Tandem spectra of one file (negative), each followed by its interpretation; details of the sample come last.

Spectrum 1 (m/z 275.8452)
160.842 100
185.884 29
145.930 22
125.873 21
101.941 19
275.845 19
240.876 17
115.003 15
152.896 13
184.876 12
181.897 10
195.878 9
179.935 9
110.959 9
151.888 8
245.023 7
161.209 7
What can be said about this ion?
Reads as inorganic or metal-containing ion. It comes off at 114 s. Collision energy 35.

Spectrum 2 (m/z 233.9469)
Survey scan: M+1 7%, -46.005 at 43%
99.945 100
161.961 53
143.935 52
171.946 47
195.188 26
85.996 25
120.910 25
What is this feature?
Reads as inorganic or metal-containing ion. It comes off at 135 s. Collision energy 35.

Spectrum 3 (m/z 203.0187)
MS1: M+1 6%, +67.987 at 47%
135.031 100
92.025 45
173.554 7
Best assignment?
Likely formula C5H4N4O ([M-H+HCOONa]-, ion C6H4N4NaO3-). This ion alone may not settle the call. It comes off at 104 s. Collision energy 35.
Peak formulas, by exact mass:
92.025 C4H2N3-
135.031 C5H3N4O- loss of CHNaO2

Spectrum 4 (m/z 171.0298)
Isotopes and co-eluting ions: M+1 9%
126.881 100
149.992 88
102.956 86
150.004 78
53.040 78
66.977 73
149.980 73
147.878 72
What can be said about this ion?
Reads as inorganic or metal-containing ion. It comes off at 155 s. Collision energy 35.

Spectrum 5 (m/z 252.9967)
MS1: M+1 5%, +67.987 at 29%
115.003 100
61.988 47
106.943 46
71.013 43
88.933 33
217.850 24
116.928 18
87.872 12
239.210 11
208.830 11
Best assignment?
Reads as inorganic or metal-containing ion. It comes off at 116 s. Collision energy 35.

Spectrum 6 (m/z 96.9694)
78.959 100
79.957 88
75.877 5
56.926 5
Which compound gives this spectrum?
Reads as inorganic or metal-containing ion. The spectrum may be mixed. It comes off at 164 s. Collision energy 35.

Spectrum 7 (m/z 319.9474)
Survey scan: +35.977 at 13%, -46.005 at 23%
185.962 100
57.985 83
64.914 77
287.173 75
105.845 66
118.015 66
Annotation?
Reads as inorganic or metal-containing ion. It comes off at 63 s. Collision energy 35.

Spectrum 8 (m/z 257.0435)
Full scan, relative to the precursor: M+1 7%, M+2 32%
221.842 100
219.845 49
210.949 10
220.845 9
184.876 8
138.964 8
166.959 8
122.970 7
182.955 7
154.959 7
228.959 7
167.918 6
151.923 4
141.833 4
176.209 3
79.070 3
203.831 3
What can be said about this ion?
Reads as inorganic or metal-containing ion. It comes off at 74 s. Collision energy 35.

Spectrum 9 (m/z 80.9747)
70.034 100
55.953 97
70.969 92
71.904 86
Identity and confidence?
Reads as inorganic or metal-containing ion. It comes off at 127 s. Collision energy 35.

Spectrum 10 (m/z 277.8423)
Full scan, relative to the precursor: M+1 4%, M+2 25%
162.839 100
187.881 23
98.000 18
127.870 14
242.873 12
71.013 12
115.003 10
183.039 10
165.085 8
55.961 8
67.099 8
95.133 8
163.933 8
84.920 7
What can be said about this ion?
Reads as inorganic or metal-containing ion. It comes off at 114 s. Collision energy 35.

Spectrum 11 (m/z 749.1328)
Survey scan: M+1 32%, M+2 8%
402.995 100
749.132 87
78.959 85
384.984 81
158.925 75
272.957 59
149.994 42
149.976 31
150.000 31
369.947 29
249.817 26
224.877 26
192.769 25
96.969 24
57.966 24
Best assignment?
[M-H]- of C23H36N4O20P2; best candidate, uncertain: UDP-N-acetylmuramoyl-alanine, CC(=O)NC1C(OP(=O)(O)OP(=O)(O)OCC2OC(n3ccc(=O)[nH]c3=O)C(O)C2O)OC(CO)C(O)C1OC(C)C(=O)NC(C)C(=O)O. It comes off at 221 s. Collision energy 35.
Possible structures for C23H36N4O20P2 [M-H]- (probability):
UDP-N-acetylmuramoyl-alanine, CC(=O)NC1C(OP(=O)(O)OP(=O)(O)OCC2OC(n3ccc(=O)[nH]c3=O)C(O)C2O)OC(CO)C(O)C1OC(C)C(=O)NC(C)C(=O)O (59%)
something else (41%)
Peak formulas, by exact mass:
78.959 O3P-
96.969 H2O4P-
272.957 C5H7O9P2-
749.132 C23H35N4O20P2- precursor

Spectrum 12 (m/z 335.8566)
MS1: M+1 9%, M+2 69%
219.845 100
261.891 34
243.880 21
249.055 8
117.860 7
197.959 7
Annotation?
Reads as inorganic or metal-containing ion. It comes off at 118 s. Collision energy 35.

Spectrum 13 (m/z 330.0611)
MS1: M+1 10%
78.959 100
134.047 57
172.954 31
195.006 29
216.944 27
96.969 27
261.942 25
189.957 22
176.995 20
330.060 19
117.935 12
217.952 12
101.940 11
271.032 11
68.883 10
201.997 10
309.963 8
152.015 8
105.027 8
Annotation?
[M-H]- of C10H14N5O6P; best candidate, uncertain: Deoxyadenosine monophosphate, Nc1ncnc2c1ncn2C1CC(O)C(COP(=O)(O)O)O1. Class: Purine nucleotides. It comes off at 128 s. Collision energy 35.
Possible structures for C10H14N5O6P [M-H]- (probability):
Deoxyadenosine monophosphate, Nc1ncnc2c1ncn2C1CC(O)C(COP(=O)(O)O)O1 (61%)
Nc1ncc2ncn(C3CC(O)C(COP(=O)(O)O)O3)c2n1 (9%)
Nc1ncnc2c1ncn2C1OC(COP(=O)(O)O)CC1O (6%)
Nc1ncnc2c1ncn2C1CC(OP(=O)(O)O)C(CO)O1 (4%)
something else (20%)
Peak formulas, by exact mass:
78.959 O3P-
96.969 H2O4P-
134.047 C5H4N5-
176.995 C5H6O5P-
195.006 C5H8O6P-
330.060 C10H13N5O6P- precursor

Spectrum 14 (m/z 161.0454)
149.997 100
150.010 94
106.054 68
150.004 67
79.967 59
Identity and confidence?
Best ion formula, uncertain: C6H9O5-. This ion alone may not settle the call. Much of the strong signal is not assigned to this ion. The spectrum may be mixed. It comes off at 99 s. Collision energy 35.

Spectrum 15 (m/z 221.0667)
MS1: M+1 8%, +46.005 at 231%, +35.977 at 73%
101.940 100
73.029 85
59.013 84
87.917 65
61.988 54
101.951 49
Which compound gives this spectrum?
Best ion formula, uncertain: C8H13O7-. Much of the strong signal is not assigned to this ion. It comes off at 73 s. Collision energy 35.

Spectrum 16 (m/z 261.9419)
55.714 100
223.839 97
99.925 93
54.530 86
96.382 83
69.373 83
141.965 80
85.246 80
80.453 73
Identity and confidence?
Reads as inorganic or metal-containing ion. This scan alone may not settle the call. The spectrum may be mixed. It comes off at 141 s. Collision energy 35.

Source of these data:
Sample origin: Vibrio cholerae
Mass spectrometer: Thermo Fusion Orbitrap
Sample metadata: material: bacterial cells; strain: N16961 background; method: rp neg; factor: mutanat; sample source: Bacterial origin
Title: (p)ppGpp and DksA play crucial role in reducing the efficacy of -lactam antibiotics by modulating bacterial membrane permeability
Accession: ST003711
